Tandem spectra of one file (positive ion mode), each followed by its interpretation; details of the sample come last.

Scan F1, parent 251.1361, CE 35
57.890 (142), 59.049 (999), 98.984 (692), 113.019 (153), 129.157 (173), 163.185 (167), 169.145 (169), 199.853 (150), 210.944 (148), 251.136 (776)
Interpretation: Tentative composition C11H20N2NaO3+. This ion alone may not settle the call. Retention 142 s.
Assigned peaks: 59.049: C3H7O+; 251.136: C11H20N2NaO3+ (precursor)

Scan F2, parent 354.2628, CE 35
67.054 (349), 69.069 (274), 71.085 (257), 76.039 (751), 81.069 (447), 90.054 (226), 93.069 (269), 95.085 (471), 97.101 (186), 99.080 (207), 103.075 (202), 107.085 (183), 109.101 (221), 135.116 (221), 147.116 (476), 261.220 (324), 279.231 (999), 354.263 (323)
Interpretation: Tentatively the lipid FA 18:2;O amide of glycine (C20H35NO4, [M+H]+). Retention 123 s.
Assigned peaks: 67.054: C5H7+; 69.069: C5H9+; 71.085: C5H11+; 76.039: C2H6NO2+; 81.069: C6H9+; 90.054: C3H8NO2+; 93.069: C7H9+; 95.085: C7H11+; 97.101: C7H13+; 99.080: C6H11O+; 103.075: C5H11O2+; 107.085: C8H11+; 109.101: C8H13+; 135.116: C10H15+; 147.116: C11H15+; 261.220: C18H29O+ (loss of C2H7NO3); 279.231: C18H31O2+ (loss of C2H5NO2); 354.263: C20H36NO4+ (precursor)

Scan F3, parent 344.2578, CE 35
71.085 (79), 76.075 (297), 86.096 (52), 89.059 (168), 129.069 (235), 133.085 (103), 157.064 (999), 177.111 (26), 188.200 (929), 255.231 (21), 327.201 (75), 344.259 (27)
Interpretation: Tentative composition C22H34NO2+. Possibly formed in the source. Retention 145 s.
Assigned peaks: 71.085: C5H11+; 76.075: C3H10NO+; 86.096: C5H12N+; 129.069: C10H9+; 157.064: C11H9O+; 188.200: C11H26NO+; 344.259: C22H34NO2+ (precursor)

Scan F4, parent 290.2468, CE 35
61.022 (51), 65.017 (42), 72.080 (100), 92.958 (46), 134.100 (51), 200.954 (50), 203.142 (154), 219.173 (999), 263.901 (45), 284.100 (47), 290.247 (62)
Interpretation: Ion C19H32NO+, likely [M+H]+ of C19H31NO; structure open. Retention 137 s.
Assigned peaks: 72.080: C4H10N+; 203.142: C14H19O+ (loss of C5H13N); 219.173: C15H23O+ (loss of C4H9N); 290.247: C19H32NO+ (precursor)
Candidates for C19H31NO [M+H]+, with the chance of each: 2,6-ditert-butyl-4-(pyrrolidin-1-ylmethyl)phenol, CC(C)(C)c1cc(CN2CCCC2)cc(C(C)(C)C)c1O, p=0.49; none of these, p=0.51

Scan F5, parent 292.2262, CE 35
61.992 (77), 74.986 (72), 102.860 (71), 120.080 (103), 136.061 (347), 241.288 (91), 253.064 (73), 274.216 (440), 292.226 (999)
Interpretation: Tentative composition C18H30NO2+. Retention 131 s.

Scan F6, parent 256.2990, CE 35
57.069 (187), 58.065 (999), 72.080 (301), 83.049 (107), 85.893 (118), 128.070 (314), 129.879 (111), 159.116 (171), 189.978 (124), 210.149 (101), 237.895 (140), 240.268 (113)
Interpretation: [M]+ of C17H38N; probably Trimethyltetradecylammonium, CCCCCCCCCCCCCC[N+](C)(C)C or a near isomer. This scan alone may not settle the call. Retention 135 s.
Assigned peaks: 57.069: C4H9+; 58.065: C3H8N+; 72.080: C4H10N+; 240.268: C16H34N+ (loss of CH4)
Candidates for C17H38N [M]+, with the chance of each: Trimethyltetradecylammonium, CCCCCCCCCCCCCC[N+](C)(C)C, p=0.88; none of these, p=0.12

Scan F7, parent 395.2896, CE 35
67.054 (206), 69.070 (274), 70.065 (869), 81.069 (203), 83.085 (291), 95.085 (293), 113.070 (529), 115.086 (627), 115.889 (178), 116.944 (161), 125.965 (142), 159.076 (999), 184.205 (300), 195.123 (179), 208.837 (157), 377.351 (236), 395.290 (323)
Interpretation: Candidate ion formulas, none certain: C22H39N2O4+ (score 0.82, explains 72%). The first would be C22H38N2O4 as [M+H]+. If C22H39N2O4+: fragment formulas: 184.205 C12H26N+, 159.076 C6H11N2O3+, 115.086 C5H11N2O+, 113.070 C5H9N2O+, 95.085 C7H11+, 83.085 C6H11+, 81.069 C6H9+, 70.065 C4H8N+, 69.070 C5H9+, 67.054 C5H7+. Retention 143 s.

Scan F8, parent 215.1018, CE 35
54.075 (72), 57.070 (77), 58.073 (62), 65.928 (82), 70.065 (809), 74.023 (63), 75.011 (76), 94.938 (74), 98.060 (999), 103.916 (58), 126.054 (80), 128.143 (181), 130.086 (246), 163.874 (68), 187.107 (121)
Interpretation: No confident match or formula. The spectrum may be mixed. Retention 140 s.

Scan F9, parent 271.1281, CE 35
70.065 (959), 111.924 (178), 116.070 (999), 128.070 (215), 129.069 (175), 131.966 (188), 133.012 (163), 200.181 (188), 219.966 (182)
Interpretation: Tentative composition C12H19N2O5+. Retention 144 s.
Assigned peaks: 70.065: C4H8N+; 116.070: C5H10NO2+; 128.070: C6H10NO2+; 129.069: C10H9+; 133.012: C4H5O5+

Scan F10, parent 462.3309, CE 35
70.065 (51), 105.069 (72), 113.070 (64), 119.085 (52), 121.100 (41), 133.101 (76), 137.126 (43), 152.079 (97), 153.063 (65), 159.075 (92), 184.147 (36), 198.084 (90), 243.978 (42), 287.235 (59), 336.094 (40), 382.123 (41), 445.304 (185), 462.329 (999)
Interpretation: Tentative composition C26H44N3O4+. Retention 138 s.
Assigned peaks: 70.065: C4H8N+; 105.069: C8H9+; 113.070: C5H9N2O+; 119.085: C9H11+; 121.100: C9H13+; 133.101: C10H13+; 159.075: C6H11N2O3+; 287.235: C20H31O+; 445.304: C26H41N2O4+ (loss of NH3); 462.329: C26H44N3O4+ (precursor)

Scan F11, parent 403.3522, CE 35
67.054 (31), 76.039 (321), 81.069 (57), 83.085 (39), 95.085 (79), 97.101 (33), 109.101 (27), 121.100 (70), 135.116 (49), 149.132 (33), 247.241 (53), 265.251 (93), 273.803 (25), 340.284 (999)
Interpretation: Candidate ion formulas, none certain: C22H47N2O4+ (score 0.85, explains 83%). The first would be C22H46N2O4 as [M+H]+. If C22H47N2O4+: fragments: 340.284 C20H38NO3+, 135.116 C10H15+, 121.100 C9H13+, 95.085 C7H11+, 81.069 C6H9+, 76.039 C2H6NO2+. Retention 125 s.

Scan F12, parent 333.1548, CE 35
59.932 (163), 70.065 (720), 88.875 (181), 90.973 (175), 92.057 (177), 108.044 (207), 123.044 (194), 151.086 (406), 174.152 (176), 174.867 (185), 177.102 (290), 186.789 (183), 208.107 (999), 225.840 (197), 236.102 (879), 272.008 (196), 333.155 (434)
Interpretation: Candidate ion formulas, none certain: C16H21N4O4+ (score 0.80, explains 56%). The first would be C16H20N4O4 as [M+H]+. If C16H21N4O4+: main product ions: 236.102 C11H14N3O3+, 208.107 C10H14N3O2+, 177.102 C10H13N2O+, 151.086 C8H11N2O+, 123.044 C7H7O2+, 108.044 C6H6NO+, 70.065 C4H8N+. Retention 146 s.

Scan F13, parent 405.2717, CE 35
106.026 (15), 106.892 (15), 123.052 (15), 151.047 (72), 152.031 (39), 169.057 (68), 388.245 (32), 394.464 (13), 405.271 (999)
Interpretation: Probably FA 16:1 amide of glutamine, C21H38N2O4, as [M+Na]+. Retention 134 s.
Assigned peaks: 106.026: C4H5NNaO+; 123.052: C4H8N2NaO+; 151.047: C5H8N2NaO2+; 152.031: C5H7NNaO3+; 169.057: C5H10N2NaO3+; 388.245: C21H35NNaO4+ (loss of NH3); 405.271: C21H38N2NaO4+ (precursor)

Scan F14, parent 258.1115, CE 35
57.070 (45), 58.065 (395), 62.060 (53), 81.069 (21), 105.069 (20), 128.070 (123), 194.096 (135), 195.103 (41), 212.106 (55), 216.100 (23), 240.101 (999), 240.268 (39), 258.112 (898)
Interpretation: Ion C15H16NO3+, likely [M+H]+ of C15H15NO3; structure open. The spectrum may be mixed. Retention 138 s.
Assigned peaks: 57.070: C4H9+; 58.065: C3H8N+; 62.060: C2H8NO+; 128.070: C6H10NO2+; 194.096: C14H12N+ (loss of CH2O2 + H2O); 212.106: C14H14NO+ (loss of CH2O2); 240.101: C15H14NO2+ (loss of H2O); 258.112: C15H16NO3+ (precursor)
Candidates for C15H15NO3 [M+H]+, with the chance of each: 2-[4-[hydroxy(pyridin-2-yl)methyl]phenyl]propanoic acid, CC(C(=O)O)c1ccc(C(O)c2ccccn2)cc1, p=0.13; 3-Hydroxymethylmefenamic acid, Cc1c(CO)cccc1Nc1ccccc1C(=O)O, p=0.07; none of these, p=0.80

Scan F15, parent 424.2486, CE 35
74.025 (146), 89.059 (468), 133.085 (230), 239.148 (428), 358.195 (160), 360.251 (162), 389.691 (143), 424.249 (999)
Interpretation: Tentative composition C17H39NNaO9+. This ion alone may not settle the call. Retention 140 s.
Assigned peaks: 89.059: C4H9O2+; 133.085: C6H13O3+; 239.148: C10H23O6+; 424.249: C17H39NNaO9+ (precursor)

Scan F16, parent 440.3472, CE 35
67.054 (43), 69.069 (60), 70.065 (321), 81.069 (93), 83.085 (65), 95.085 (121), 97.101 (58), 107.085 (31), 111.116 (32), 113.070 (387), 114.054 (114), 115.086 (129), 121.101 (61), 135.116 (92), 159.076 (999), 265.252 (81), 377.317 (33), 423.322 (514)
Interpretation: Tentatively the lipid FA 18:1 amide of citrulline (C24H45N3O4, [M+H]+). Retention 137 s.
Assigned peaks: 67.054: C5H7+; 69.069: C5H9+; 70.065: C4H8N+; 81.069: C6H9+; 83.085: C6H11+; 95.085: C7H11+; 97.101: C7H13+; 113.070: C5H9N2O+; 114.054: C5H8NO2+; 115.086: C5H11N2O+; 121.101: C9H13+; 135.116: C10H15+; 159.076: C6H11N2O3+; 265.252: C18H33O+

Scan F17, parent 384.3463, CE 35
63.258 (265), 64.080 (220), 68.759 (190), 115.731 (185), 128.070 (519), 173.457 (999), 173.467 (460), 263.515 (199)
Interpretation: Composition C23H46NO3+; not identified further. This scan alone may not settle the call. Some main peaks are unassigned, so the spectrum may be mixed. Retention 143 s.

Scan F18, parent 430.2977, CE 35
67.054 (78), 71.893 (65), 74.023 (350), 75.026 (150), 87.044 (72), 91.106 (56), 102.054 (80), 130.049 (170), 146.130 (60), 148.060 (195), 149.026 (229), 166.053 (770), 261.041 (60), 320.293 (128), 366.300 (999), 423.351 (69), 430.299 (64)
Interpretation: Ion C23H44NO4S+, likely [M+H]+ of C23H43NO4S; structure open. Retention 134 s.
Assigned peaks: 67.054: C5H7+; 74.023: C2H4NO2+; 87.044: C4H7O2+; 102.054: C4H8NO2+; 130.049: C5H8NO3+; 148.060: C5H10NO4+; 149.026: C5H9O3S+; 166.053: C5H12NO3S+; 320.293: C21H38NO+; 430.299: C23H44NO4S+ (precursor)

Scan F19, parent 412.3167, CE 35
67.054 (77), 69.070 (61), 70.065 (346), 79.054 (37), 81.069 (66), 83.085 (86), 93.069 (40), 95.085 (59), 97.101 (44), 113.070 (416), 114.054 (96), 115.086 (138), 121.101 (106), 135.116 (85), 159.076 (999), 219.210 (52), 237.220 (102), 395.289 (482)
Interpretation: Tentatively the lipid FA 16:1 amide of citrulline (C22H41N3O4, [M+H]+). Retention 143 s.
Assigned peaks: 67.054: C5H7+; 69.070: C5H9+; 70.065: C4H8N+; 81.069: C6H9+; 83.085: C6H11+; 93.069: C7H9+; 95.085: C7H11+; 97.101: C7H13+; 113.070: C5H9N2O+; 114.054: C5H8NO2+; 115.086: C5H11N2O+; 121.101: C9H13+; 135.116: C10H15+; 159.076: C6H11N2O3+; 219.210: C16H27+; 237.220: C16H29O+; 395.289: C22H39N2O4+ (loss of NH3)

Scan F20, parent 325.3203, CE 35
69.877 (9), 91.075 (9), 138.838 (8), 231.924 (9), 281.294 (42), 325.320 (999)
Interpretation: Tentative composition C20H41N2O+. Retention 141 s.
Assigned peaks: 281.294: C18H37N2+ (loss of C2H4O); 325.320: C20H41N2O+ (precursor)

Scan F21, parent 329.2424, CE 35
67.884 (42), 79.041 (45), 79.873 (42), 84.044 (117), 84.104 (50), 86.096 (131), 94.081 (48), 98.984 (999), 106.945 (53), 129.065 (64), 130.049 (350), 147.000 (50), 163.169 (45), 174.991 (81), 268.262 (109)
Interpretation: Not annotated. The spectrum may be mixed. Retention 146 s.

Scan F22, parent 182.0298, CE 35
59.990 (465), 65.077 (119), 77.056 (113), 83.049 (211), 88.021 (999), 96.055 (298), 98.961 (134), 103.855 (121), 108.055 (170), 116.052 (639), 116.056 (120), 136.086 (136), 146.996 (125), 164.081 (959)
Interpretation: No annotation. Retention 146 s.

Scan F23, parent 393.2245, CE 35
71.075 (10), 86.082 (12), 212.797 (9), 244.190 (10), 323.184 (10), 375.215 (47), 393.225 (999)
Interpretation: Candidate ion formulas, none certain: C22H33O6+ (score 0.64, explains 44%). The first would be C22H32O6 as [M+H]+. If C22H33O6+: fragments: 375.215 C22H31O5+, 323.184 C18H27O5+. Retention 129 s.

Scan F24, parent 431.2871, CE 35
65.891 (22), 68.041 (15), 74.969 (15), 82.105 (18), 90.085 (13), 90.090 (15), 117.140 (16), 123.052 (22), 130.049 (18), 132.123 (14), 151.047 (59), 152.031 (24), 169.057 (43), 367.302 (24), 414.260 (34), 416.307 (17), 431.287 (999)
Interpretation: Tentative composition C23H40N2NaO4+. Retention 132 s.
Assigned peaks: 123.052: C4H8N2NaO+; 130.049: C5H8NO3+; 151.047: C5H8N2NaO2+; 152.031: C5H7NNaO3+; 169.057: C5H10N2NaO3+; 414.260: C23H37NNaO4+ (loss of NH3); 431.287: C23H40N2NaO4+ (precursor)

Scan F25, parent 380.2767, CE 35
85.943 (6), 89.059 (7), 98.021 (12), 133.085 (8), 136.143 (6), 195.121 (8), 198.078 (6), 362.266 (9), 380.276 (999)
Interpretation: Ion C20H39NNaO4+, likely [M+Na]+ of C20H39NO4; structure open. Retention 125 s.
Assigned peaks: 98.021: C2H5NNaO2+; 380.276: C20H39NNaO4+ (precursor)
Candidates for C20H39NO4 [M+Na]+, with the chance of each: 2-(12-hydroxyoctadecanoylamino)acetic acid, CCCCCCC(O)CCCCCCCCCCC(=O)NCC(=O)O, p=0.30; CCCCCCCCCCCCCCCC(O)CC(=O)NCC(=O)O, p=0.27; none of these, p=0.43

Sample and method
Source: Homo sapiens
Acquired on: Obitrap ID-X Tribrid
Clinical group: deceased body donor
Material: tibial bone
Decomposition stage: Fresh
Method: HILIC, positive ESI, metabolomics
Time: 2-10 days (fresh, pre-placement)
Study: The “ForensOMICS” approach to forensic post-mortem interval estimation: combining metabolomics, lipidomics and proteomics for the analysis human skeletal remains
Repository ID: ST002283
